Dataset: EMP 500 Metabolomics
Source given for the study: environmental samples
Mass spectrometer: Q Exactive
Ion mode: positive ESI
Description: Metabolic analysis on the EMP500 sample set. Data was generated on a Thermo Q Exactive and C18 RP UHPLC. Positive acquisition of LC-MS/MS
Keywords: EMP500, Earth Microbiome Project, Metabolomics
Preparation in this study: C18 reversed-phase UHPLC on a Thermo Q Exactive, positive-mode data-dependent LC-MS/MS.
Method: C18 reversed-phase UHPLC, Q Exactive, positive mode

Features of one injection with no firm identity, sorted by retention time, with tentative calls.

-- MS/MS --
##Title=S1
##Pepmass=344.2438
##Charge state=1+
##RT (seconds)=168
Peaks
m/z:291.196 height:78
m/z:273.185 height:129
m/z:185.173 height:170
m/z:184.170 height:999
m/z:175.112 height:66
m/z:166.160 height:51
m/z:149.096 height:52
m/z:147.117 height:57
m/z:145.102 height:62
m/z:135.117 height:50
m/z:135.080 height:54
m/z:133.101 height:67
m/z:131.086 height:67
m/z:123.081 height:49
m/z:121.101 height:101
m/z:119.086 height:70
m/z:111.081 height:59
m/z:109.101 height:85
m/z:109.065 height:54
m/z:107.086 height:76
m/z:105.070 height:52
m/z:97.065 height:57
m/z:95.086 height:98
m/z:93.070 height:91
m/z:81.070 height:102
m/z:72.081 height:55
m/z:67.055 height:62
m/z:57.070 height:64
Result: Tentative composition C18H34NO5+. A better scan would help confirm this. Estimated probability 0.80.

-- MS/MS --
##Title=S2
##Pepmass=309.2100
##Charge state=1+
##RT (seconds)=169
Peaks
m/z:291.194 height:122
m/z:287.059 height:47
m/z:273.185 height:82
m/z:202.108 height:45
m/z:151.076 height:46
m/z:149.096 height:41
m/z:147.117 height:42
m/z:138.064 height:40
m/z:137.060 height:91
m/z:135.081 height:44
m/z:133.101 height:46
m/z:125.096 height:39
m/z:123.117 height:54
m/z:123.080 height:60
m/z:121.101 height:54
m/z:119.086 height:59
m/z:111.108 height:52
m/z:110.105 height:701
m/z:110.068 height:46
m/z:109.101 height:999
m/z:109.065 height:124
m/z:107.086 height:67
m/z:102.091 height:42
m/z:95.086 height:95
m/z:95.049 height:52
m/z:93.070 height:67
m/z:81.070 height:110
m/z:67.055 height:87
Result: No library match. No formula scored well. Small ions: 109.101 C8H13+, 95.086 C7H11+, 81.070 C6H9+.

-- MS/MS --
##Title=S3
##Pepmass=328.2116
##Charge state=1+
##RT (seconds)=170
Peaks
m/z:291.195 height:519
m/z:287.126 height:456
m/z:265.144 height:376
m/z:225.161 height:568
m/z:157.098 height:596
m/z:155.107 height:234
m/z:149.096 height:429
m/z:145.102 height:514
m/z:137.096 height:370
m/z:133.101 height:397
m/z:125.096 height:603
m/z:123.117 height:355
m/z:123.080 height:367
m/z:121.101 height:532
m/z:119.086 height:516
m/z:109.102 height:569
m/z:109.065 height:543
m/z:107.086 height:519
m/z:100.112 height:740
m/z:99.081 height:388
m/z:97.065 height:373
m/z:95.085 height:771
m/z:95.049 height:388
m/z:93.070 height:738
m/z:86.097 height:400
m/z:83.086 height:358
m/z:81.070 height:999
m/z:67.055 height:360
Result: Tentative composition C17H30NO5+. Estimated probability 0.68.

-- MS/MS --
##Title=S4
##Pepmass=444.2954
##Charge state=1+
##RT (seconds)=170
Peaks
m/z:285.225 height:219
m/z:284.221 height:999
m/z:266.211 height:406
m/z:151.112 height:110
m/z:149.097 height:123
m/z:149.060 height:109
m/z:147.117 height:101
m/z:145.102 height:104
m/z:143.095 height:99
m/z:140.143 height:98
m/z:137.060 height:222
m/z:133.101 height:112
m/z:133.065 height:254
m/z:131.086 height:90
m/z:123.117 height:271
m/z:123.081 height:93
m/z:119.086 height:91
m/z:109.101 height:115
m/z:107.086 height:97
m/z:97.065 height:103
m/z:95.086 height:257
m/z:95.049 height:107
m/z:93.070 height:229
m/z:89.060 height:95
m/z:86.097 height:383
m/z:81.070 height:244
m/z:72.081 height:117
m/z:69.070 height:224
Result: Tentative composition C23H42NO7+. Estimated probability 0.59.

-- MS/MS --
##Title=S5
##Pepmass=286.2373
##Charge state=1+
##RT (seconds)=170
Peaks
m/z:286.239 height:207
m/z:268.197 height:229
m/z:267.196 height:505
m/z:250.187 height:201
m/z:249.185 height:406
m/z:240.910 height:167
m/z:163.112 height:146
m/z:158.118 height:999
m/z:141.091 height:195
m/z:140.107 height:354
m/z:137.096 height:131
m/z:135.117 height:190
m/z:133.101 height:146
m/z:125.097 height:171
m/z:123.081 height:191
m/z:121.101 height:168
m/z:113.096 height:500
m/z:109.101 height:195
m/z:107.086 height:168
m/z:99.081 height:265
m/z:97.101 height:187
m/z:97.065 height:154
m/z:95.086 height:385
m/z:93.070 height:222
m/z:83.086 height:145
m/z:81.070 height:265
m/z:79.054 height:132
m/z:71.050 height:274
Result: Tentative composition C16H32NO3+. Estimated probability 0.59.

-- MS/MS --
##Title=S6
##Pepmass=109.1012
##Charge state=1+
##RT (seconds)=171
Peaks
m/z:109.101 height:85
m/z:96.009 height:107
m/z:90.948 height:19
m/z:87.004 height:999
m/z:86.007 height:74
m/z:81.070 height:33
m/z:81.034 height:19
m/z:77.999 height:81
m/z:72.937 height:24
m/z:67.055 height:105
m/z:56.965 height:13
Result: The ion is C8H13+. A better scan would help confirm this. Some main peaks are unassigned, so the spectrum may be mixed.

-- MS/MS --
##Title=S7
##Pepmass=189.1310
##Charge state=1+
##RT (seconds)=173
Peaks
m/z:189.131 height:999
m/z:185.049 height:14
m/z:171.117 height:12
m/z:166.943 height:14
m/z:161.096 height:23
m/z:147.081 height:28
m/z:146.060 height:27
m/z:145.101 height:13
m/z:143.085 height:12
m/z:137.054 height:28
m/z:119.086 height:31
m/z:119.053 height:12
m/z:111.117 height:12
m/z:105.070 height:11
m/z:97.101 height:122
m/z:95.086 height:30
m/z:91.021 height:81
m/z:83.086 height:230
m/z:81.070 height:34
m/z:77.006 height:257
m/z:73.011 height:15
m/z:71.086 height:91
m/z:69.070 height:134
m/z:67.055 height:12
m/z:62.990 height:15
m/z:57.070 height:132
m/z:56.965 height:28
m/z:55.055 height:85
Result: Ion C10H21OS+, likely [M+H]+ of C10H20OS; structure open. Estimated probability 0.88.

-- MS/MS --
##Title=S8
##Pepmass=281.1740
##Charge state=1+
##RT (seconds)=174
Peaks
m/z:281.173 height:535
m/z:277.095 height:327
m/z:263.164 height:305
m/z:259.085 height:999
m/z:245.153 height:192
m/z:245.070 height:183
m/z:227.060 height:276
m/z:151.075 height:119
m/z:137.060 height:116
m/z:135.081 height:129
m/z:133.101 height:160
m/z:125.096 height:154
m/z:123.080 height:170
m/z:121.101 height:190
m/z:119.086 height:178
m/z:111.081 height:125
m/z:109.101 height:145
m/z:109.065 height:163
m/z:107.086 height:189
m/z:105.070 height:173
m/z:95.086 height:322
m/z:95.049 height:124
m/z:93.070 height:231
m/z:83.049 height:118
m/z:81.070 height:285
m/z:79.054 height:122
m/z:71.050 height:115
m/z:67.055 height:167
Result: The ion is C16H25O4+. Estimated probability 1.00.

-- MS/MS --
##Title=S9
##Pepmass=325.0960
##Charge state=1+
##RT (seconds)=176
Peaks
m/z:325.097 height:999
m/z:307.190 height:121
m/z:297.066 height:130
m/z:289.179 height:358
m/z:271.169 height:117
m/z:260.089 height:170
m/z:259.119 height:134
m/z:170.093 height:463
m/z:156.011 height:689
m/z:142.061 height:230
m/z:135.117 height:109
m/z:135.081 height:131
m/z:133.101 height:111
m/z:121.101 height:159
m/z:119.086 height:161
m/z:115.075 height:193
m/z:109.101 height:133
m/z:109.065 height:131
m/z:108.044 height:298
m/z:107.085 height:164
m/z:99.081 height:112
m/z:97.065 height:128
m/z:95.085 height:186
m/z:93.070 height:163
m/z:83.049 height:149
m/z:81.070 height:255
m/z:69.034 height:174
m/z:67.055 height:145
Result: Ion C13H17N4O4S+, likely [M+H]+ of C13H16N4O4S; structure open. Class: Benzene and substituted derivatives. A better scan would help confirm this. Estimated probability 0.90.

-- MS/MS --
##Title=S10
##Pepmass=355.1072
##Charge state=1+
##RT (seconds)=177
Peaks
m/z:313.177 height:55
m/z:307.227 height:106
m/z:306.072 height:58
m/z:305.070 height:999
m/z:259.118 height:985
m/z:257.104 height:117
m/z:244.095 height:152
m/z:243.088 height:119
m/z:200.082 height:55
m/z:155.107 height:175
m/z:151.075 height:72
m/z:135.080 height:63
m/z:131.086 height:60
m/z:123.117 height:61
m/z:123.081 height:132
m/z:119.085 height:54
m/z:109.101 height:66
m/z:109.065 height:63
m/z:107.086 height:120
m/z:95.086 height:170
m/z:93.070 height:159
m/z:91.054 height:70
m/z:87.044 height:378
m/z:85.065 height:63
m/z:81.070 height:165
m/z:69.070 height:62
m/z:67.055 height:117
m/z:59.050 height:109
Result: Ion C14H19N4O5S+, likely [M+H]+ of C14H18N4O5S; structure open. A better scan would help confirm this. Estimated probability 0.90.

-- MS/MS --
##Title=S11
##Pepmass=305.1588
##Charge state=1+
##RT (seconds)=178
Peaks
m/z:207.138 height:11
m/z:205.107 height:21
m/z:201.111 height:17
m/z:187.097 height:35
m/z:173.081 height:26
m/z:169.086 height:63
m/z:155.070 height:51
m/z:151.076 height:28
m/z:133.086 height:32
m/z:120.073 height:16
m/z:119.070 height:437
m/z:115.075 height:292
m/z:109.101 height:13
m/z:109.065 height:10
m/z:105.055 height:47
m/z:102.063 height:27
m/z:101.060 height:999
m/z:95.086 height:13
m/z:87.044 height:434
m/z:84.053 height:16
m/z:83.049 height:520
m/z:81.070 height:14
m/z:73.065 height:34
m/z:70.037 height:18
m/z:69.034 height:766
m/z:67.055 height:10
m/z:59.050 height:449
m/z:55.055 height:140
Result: Ion C14H25O7+, likely [M+H]+ of C14H24O7; structure open. Estimated probability 0.82.

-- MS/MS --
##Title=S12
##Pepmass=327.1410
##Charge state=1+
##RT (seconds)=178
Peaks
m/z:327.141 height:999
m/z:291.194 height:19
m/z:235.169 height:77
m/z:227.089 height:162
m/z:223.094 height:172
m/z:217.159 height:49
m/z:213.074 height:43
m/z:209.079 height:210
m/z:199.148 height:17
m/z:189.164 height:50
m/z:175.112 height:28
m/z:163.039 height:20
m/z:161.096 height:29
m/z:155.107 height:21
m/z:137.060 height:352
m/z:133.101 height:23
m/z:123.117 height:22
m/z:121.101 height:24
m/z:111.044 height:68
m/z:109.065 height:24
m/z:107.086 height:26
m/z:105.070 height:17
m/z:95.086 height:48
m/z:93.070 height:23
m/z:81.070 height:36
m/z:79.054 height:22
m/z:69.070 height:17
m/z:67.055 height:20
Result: Ion C14H24NaO7+, likely [M+Na]+ of C14H24O7; structure open. A better scan would help confirm this. Estimated probability 0.89.

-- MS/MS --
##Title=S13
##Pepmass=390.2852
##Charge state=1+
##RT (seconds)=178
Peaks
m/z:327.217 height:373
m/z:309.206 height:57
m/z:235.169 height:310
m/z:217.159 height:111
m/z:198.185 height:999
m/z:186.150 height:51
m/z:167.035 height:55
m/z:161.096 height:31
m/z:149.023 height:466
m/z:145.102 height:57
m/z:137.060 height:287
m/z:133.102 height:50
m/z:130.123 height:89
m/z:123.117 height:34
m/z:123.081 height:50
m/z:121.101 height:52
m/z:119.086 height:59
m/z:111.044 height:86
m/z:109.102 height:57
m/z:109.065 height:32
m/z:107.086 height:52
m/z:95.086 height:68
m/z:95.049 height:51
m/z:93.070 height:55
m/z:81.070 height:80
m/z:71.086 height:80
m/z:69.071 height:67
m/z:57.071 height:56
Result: Tentative composition C20H40NO6+. Estimated probability 0.67.

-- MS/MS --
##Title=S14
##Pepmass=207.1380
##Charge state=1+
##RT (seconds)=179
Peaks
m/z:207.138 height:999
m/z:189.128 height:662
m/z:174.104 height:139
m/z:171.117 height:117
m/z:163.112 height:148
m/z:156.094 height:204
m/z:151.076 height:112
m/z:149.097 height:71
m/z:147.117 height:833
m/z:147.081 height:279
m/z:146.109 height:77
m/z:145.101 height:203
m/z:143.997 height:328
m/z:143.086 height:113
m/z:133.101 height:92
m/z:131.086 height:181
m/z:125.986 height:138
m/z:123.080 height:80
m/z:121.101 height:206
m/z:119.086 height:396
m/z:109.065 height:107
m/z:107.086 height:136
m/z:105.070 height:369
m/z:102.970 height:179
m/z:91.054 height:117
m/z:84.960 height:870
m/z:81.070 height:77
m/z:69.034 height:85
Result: The ion is C13H19O2+. Estimated probability 1.00.

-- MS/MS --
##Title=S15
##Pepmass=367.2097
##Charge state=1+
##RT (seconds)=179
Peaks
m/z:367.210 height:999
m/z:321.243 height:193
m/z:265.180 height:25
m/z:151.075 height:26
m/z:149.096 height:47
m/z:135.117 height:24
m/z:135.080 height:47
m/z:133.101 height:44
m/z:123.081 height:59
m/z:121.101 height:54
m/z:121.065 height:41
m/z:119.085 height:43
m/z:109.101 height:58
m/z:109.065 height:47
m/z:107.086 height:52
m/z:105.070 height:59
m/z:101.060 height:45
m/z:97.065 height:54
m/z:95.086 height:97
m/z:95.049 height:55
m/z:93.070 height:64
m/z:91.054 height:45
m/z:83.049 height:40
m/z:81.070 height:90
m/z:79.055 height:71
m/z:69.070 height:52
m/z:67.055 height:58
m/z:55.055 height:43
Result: Ion C18H32NaO6+, likely [M+Na]+ of C18H32O6; structure open. A better scan would help confirm this. Estimated probability 0.80.

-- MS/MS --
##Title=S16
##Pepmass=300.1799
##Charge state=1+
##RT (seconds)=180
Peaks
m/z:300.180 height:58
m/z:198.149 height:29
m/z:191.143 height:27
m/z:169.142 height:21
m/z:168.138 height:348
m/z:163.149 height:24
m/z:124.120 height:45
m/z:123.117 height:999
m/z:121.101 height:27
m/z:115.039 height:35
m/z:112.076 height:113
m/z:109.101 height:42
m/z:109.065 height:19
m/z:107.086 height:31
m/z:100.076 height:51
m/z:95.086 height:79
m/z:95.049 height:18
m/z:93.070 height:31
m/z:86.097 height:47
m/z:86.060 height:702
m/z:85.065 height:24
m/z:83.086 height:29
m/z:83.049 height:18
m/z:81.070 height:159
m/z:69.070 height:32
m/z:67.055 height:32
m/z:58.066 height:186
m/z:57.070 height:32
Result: Tentative composition C15H26NO5+. Estimated probability 0.81.

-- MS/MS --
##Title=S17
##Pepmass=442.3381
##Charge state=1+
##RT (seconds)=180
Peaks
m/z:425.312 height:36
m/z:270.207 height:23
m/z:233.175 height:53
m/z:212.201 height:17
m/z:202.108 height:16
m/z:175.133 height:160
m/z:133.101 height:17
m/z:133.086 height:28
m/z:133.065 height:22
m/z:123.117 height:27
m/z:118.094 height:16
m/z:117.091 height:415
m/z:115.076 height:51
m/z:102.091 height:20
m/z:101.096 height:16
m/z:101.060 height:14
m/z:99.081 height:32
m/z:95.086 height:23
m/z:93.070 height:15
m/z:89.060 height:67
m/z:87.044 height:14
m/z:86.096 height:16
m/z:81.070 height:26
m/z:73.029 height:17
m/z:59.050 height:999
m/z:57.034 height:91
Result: [M+NH4]+ of C21H44O8, probably PPG (7), CC(O)COC(C)COC(C)COC(C)COC(C)COC(C)COC(C)CO. Class: Organooxygen compounds. Estimated probability 0.85.
Candidates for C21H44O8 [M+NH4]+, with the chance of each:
- PPG (7), CC(O)COC(C)COC(C)COC(C)COC(C)COC(C)COC(C)CO: 85%
- CC(O)COCC(C)OCC(C)OCC(C)OCC(C)OCC(C)OCC(C)O: 3%
- none of these: 12%

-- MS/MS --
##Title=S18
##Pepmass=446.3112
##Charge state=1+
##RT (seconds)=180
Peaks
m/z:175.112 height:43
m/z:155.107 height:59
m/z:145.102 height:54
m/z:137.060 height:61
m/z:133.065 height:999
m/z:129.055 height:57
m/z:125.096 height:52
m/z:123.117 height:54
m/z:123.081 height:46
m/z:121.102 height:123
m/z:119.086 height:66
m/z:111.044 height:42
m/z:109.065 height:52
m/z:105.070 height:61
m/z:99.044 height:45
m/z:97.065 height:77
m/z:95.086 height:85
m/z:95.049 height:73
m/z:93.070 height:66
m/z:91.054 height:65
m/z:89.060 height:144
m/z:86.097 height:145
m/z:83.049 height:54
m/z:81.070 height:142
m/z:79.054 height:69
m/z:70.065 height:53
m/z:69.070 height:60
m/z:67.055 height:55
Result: Tentative composition C23H44NO7+. Estimated probability 0.55.

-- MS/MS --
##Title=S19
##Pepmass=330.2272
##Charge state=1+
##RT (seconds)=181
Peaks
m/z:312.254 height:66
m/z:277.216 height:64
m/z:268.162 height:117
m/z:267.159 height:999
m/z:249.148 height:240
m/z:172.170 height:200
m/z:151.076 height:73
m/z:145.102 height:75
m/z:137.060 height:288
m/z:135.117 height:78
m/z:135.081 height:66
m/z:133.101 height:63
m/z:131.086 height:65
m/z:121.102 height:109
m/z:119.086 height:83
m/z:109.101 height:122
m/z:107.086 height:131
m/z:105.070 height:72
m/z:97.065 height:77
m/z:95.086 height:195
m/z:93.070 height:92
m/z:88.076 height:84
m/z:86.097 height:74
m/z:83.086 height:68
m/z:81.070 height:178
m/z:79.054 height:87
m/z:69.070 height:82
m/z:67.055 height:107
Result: Ion C17H32NO5+, likely [M+NH4]+ of C17H28O5; structure open. Estimated probability 0.76.
